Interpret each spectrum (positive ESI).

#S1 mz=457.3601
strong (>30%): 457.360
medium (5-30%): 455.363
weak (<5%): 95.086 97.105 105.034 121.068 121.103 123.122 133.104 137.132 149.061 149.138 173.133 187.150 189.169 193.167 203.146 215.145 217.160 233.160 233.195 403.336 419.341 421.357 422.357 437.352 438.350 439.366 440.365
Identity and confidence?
Neutral losses: HF to 437.352. By mass alone: 121.103 C9H13+. No formula scored well. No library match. Retention 8.1 min.

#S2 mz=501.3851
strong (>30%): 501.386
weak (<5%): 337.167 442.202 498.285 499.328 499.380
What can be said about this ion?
Ion formula probably C32H51O4+. The selected precursor is its M+2 isotope peak. Retention 8.1 min.

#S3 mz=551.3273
strong (>30%): 551.329 [C33H44FN2O4+ (precursor)]
medium (5-30%): 449.259 451.273 477.248 [C30H34FO4+ (loss of C3H10N2)] 549.317
weak (<5%): 421.193 [C25H26FN2O3+] 450.264 478.260 495.274 549.388
Identity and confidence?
Ion formula probably C33H44FN2O4+. A better scan would help confirm this. (p = 0.73). Retention 8.4 min.
Candidates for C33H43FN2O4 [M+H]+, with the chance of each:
Cc1nc2c(cc(C3CCC(C)(C)CC3)n2C)c(-c2cc(F)c3c(c2C)CCCO3)c1C(OC(C)(C)C)C(=O)O (27%)
not listed (73%)

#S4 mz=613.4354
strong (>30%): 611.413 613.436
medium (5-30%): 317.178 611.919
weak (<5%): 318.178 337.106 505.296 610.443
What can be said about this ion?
Ion formula probably C32H62NaO9+. Another ion of the same compound would help confirm this. Retention 8.5 min.

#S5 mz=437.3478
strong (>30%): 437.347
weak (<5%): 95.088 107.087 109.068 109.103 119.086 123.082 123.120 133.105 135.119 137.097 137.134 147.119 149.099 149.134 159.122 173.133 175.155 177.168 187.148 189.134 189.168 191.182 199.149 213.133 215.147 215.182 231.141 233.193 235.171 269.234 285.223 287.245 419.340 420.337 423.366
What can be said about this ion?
Neutral losses: H2O to 419.340. By mass alone: 149.134 C11H17+, 137.134 C10H17+, 135.119 C10H15+, 109.103 C8H13+, 107.087 C8H11+, 95.088 C7H11+. No formula scored well. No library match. Retention 8.9 min.

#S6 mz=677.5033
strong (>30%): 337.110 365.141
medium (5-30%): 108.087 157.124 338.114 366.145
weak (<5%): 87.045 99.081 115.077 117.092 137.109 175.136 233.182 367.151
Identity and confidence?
Ion formula probably C37H70N2NaO7+. A better scan would help confirm this. Retention 9.0 min.

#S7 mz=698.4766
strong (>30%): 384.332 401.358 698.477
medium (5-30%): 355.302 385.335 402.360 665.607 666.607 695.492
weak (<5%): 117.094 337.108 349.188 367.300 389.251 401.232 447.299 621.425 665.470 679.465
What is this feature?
Ion formula probably C38H69NO8P+. A better scan would help confirm this. Retention 9.1 min.

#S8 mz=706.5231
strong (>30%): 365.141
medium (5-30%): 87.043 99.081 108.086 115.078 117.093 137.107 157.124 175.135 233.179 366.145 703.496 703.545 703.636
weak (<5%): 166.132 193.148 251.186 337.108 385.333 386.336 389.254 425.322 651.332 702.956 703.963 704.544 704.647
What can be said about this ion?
Ion formula probably C41H73NO6P+. Another ion of the same compound would help confirm this. Retention 9.2 min.

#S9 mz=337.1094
strong (>30%): 135.118 [C10H15+] 337.109 [C18H18NaO5+ (precursor)]
medium (5-30%): 69.070 [C5H9+] 79.053 81.072 [C6H9+] 83.049 [C5H7O+] 83.086 [C6H11+] 85.102 [C6H13+] 86.061 93.071 [C7H9+] 95.087 [C7H11+] 97.067 [C6H9O+] 97.101 [C7H13+] 100.078 107.087 [C8H11+] 109.102 [C8H13+] 111.082 [C7H11O+] 111.119 114.093 121.102 [C9H13+] 123.120 125.099 128.108 139.113 142.126 149.135 151.151 153.128 163.152 167.146 191.183 198.185 219.213 226.221 303.306 321.318
Which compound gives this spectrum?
Ion formula probably C18H18NaO5+. A better scan would help confirm this. (p = 0.76). Retention 9.2 min.

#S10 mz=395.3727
strong (>30%): 133.103 145.103 [C11H13+] 147.118 [C11H15+] 157.103 [C12H13+] 159.120 395.372 [C29H47+ (precursor)]
medium (5-30%): 81.070 [C6H9+] 93.071 [C7H9+] 95.086 [C7H11+] 97.102 [C7H13+] 105.071 [C8H9+] 107.086 [C8H11+] 109.103 111.119 [C8H15+] 117.072 [C9H9+] 119.087 [C9H11+] 121.103 [C9H13+] 123.119 131.087 [C10H11+] 135.119 [C10H15+] 137.135 143.089 146.108 149.133 [C11H17+] 160.124 161.135 [C12H17+] 171.117 [C13H15+] 173.135 175.151 185.136 187.150 [C14H19+] 199.152 213.167 227.179 [C17H23+] 241.199 255.216
Best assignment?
Ion formula probably C29H47+. A better scan would help confirm this. (p = 0.85). Retention 9.2 min.
Candidates, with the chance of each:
Ikshusterol, CCC(CCC(C)C1CCC2C3C(O)C=C4CC(O)CCC4(C)C3CCC12C)C(C)C as [M+H-2H2O]+ (13%)
Stigmast-4-ene-3,6-diol, CCC(CCC(C)C1CCC2C3CC(O)C4=CC(O)CCC4(C)C3CCC12C)C(C)C as [M+H-2H2O]+ (3%)
CCC(CCC(C)C1CCC2C3C=CC4=CC=CCC4(C)C3CCC12C)C(C)C as [M+H]+ (3%)
not listed (81%)

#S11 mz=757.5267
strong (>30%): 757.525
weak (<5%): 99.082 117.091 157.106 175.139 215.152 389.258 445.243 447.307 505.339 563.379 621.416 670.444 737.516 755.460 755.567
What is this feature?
Ion formula probably C42H75N2NaO6P+. Another ion of the same compound would help confirm this. Retention 9.4 min.

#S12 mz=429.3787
strong (>30%): 429.377 [C29H49O2+ (precursor)]
medium (5-30%): 95.087 [C7H11+] 109.102 [C8H13+] 135.120 157.103 [C12H13+] 159.119 163.115 175.113 [C12H15O+] 393.360 411.367 [C29H47O+ (loss of H2O)] 412.368
weak (<5%): 97.105 121.066 [C8H9O+] 123.118 [C9H15+] 133.105 135.080 [C9H11O+] 137.136 143.087 [C11H11+] 145.103 [C11H13+] 147.118 [C11H15+] 149.099 161.134 [C12H17+] 163.151 173.135 187.150 [C14H19+] 197.136 199.150 [C15H19+] 201.135 211.147 [C16H19+] 213.170 215.145 [C15H19O+] 271.207 [C19H27O+] 313.293 [C23H37+] 369.321 394.360 427.306
Which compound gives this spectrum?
Tentatively CCC(CCC(C)C1CCC2C3C(=O)C=C4CC(O)CCC4(C)C3CCC12C)C(C)C or a related isomer (C29H48O2, [M+H]+). Likely class: Steroids and steroid derivatives. (p = 0.50). Retention 9.4 min.
Candidates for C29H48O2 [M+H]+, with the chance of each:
CCC(CCC(C)C1CCC2C3C(=O)C=C4CC(O)CCC4(C)C3CCC12C)C(C)C (24%)
6alpha-hydroxystigmast-4-en-3-one, CCC(CCC(C)C1CCC2C3CC(O)C4=CC(=O)CCC4(C)C3CCC12C)C(C)C (10%)
CCC(CCC(C)C1CCC2C3C(C=O)=C4CC(O)CCC4(C)C3CCC12C)C(C)C (5%)
not listed (61%)

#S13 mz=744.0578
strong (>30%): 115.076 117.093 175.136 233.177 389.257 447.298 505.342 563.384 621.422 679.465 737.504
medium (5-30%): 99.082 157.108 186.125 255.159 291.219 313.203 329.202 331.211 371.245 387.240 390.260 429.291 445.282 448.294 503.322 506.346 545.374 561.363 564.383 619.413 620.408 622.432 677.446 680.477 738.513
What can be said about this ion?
By mass alone: 99.082 C6H11O+. No formula scored well. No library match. Retention 9.4 min.

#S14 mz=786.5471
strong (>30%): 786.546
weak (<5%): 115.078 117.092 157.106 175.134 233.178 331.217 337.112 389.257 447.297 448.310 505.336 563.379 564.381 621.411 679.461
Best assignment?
Ion formula probably C44H78NNaO7P+. Another ion of the same compound would help confirm this. Retention 9.6 min.

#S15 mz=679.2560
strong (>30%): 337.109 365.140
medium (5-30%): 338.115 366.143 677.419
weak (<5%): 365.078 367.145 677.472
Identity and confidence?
Ranked ion formulas (unconfirmed): C33H43O15+, score 0.18; C40H39O10+, score 0.09. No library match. Retention 9.8 min.

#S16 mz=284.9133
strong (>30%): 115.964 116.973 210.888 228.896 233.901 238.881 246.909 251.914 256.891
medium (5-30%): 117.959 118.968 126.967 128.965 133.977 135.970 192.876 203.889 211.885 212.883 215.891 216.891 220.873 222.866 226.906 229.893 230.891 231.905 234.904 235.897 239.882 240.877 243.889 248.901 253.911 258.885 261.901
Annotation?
Likely inorganic or metal-containing ion. (p = 0.80). Retention 10.2 min.

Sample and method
Source: Homo sapiens
MS platform: maXis
Preparation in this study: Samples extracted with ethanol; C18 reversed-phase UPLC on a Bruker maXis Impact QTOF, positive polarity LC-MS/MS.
This injection: material: skin swab; clinical group: healthy late preterm infant; method: C18 RP-UPLC maXis Impact positive mode
Tags: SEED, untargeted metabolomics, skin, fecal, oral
